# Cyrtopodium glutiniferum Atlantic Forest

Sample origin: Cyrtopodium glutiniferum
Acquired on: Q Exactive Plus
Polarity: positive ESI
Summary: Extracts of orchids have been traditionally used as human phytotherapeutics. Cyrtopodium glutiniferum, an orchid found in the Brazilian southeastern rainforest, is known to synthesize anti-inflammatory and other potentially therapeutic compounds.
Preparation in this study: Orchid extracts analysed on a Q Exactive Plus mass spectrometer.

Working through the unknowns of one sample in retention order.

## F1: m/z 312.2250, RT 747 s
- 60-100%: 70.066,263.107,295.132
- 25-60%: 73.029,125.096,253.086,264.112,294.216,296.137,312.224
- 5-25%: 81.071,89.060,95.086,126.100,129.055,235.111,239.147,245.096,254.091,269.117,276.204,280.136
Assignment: Mass differences fit H2O to 294.216, 2 H2O to 276.204. Low-mass fragments fit 95.086 C7H11+, 89.060 C4H9O2+, 81.071 C6H9+, 73.029 C3H5O2+. No formula scored well. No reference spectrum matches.

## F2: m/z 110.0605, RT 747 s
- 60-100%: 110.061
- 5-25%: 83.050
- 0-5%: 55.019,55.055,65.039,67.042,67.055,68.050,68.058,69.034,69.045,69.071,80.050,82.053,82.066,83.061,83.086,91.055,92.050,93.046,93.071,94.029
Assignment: Mass differences fit HCN to 83.050, CO to 82.066, C2H2O to 68.050, HNCO to 67.055. Main product ions: 83.050 C5H7O+, 82.066 C5H8N+, 55.055 C4H7+. Ion C6H8NO+, likely [M+H]+ of C6H7NO; structure open.

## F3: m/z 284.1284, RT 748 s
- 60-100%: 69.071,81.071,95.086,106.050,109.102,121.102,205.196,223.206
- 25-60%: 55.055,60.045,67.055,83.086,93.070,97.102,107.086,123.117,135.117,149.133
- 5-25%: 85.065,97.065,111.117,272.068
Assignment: Tentative composition C17H18NO3+.

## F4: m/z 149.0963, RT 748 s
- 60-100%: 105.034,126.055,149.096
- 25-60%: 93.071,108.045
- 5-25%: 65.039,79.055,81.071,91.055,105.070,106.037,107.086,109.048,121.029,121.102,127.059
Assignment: Mass differences fit CO to 121.102, C2H2O to 107.086. Ion formula C10H13O+; adduct and structure open.

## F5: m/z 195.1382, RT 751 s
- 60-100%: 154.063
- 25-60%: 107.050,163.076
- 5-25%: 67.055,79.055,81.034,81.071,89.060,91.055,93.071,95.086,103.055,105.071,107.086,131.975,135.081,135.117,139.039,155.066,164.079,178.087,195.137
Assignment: Ion formula C12H19O2+; adduct and structure open. Much of the strong signal is not assigned to this ion.

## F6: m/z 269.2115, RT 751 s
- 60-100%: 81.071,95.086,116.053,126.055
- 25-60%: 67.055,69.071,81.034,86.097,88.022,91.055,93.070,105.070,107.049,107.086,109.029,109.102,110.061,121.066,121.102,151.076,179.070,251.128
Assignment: Low-mass fragments fit 109.102 C8H13+, 107.086 C8H11+, 95.086 C7H11+, 93.070 C7H9+, 81.071 C6H9+. No formula scored well. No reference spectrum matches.

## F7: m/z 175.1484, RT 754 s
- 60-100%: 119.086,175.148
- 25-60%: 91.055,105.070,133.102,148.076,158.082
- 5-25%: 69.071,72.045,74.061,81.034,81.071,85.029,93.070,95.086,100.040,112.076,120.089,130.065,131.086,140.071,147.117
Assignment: Mass differences fit C2H4 to 147.117, C3H6 to 133.102, C4H8 to 119.086. Low-mass fragments fit 133.102 C10H13+, 119.086 C9H11+, 105.070 C8H9+, 91.055 C7H7+, 81.071 C6H9+. Commonly read as 91.055 (benzyl or tropylium), though other structures fit. No formula scored well. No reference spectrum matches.

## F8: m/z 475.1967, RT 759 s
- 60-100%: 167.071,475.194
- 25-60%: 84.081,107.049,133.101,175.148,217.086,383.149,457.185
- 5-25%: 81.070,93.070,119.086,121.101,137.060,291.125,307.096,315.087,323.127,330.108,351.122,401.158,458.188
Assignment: Low-mass fragments fit 133.101 C10H13+, 119.086 C9H11+, 107.049 C7H7O+, 93.070 C7H9+, 84.081 C5H10N+. Commonly read as 84.081 (lysine or pipecolate immonium), though other structures fit. No formula scored well. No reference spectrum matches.

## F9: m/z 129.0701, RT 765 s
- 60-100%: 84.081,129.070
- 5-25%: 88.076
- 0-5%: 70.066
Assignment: No formula scored well. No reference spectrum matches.

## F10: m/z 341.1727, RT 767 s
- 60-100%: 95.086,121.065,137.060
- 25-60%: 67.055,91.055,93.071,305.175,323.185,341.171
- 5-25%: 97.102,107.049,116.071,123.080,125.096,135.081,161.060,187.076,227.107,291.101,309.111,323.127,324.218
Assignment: Low-mass fragments fit 121.065 C8H9O+, 95.086 C7H11+, 93.071 C7H9+, 91.055 C7H7+, 67.055 C5H7+. Commonly read as 91.055 (benzyl or tropylium), though other structures fit. No formula scored well. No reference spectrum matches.

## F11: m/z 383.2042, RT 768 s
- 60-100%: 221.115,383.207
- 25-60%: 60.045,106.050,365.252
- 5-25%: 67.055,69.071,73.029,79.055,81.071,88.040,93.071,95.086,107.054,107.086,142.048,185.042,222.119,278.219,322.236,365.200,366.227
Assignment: Low-mass fragments fit 107.086 C8H11+, 106.050 C3H8NO3+, 95.086 C7H11+, 93.071 C7H9+, 73.029 C3H5O2+. No formula scored well. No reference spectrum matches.

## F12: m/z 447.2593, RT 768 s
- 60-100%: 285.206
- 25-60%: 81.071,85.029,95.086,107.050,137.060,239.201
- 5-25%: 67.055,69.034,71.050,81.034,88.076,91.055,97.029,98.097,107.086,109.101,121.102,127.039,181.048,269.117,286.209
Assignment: Mass differences fit C6H10O5 to 285.206. Tentative composition C22H39O9+.

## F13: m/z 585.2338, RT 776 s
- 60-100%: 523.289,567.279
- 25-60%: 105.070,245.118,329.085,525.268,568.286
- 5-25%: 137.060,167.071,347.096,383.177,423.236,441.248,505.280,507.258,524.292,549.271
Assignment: Tentative composition C31H37O11+. This ion alone may not settle the call.

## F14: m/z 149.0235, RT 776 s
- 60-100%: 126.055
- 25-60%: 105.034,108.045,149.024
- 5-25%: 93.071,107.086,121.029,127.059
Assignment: Mass differences fit CO2 to 105.034. Tentative composition C8H5O3+. May be an in-source fragment. Much of the strong signal is not assigned to this ion.

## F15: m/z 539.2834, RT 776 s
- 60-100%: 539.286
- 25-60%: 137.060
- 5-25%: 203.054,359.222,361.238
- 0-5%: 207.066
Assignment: Mass differences fit C6H12O6 to 359.222. Formula candidates: C26H44NaO10+ 0.70. Top candidate: [M+Na]+ of C26H44O10. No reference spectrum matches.

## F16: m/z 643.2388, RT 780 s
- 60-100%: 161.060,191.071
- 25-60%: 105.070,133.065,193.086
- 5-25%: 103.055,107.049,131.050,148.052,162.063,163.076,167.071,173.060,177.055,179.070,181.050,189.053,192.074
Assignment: Fragments: 191.071 C11H11O3+, 161.060 C10H9O2+, 133.065 C9H9O+. Ion C33H39O13+, likely [M+H]+ of C33H38O13; structure open.

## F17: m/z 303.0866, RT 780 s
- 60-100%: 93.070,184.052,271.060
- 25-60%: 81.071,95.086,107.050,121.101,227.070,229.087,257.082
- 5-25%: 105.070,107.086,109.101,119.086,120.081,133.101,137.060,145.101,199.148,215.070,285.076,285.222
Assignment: Mass differences fit H2O to 285.076, CH4O to 271.060, CH2O2 to 257.082, C2H2O3 to 229.087. Low-mass fragments fit 145.101 C11H13+, 107.050 C7H7O+, 95.086 C7H11+, 93.070 C7H9+, 81.071 C6H9+. No formula scored well. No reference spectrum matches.

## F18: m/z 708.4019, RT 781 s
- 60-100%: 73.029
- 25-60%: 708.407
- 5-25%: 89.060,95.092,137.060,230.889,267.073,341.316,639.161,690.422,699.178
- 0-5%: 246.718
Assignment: Fragment formulas: 137.060 C8H9O2+, 89.060 C4H9O2+, 73.029 C3H5O2+. Tentative composition C30H62NO17+.
Possible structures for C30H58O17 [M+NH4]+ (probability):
- 42% O=C(O)CCOCCOCCOCCOCCOCCOCCOCCOCCOCCOCCOCCOCCOCCC(=O)O
- 58% not listed

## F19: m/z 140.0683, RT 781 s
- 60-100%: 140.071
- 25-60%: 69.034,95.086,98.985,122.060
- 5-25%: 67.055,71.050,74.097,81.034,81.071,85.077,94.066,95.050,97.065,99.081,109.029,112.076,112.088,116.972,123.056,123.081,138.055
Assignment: No formula scored well. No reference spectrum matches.

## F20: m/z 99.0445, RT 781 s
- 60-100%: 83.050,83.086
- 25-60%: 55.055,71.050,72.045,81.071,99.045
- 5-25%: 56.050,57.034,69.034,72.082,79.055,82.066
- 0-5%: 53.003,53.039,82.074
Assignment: Mass differences fit CO to 71.050, CH2O to 69.034, CO2 to 55.055. Ion C5H7O2+, likely [M+H]+ of C5H6O2; structure open.

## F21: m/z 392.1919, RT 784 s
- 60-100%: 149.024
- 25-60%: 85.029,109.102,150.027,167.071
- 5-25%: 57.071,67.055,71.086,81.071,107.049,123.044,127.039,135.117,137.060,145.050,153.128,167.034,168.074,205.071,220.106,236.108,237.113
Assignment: Low-mass fragments fit 149.024 C8H5O3+, 127.039 C6H7O3+, 109.102 C8H13+, 107.049 C7H7O+, 71.086 C5H11+. Commonly read as 149.024 (phthalate), though other structures fit. No formula scored well. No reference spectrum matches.

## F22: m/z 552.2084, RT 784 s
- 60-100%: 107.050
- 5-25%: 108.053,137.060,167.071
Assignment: Main product ions: 137.060 C8H9O2+, 107.050 C7H7O+. Tentative composition C26H34NO12+.
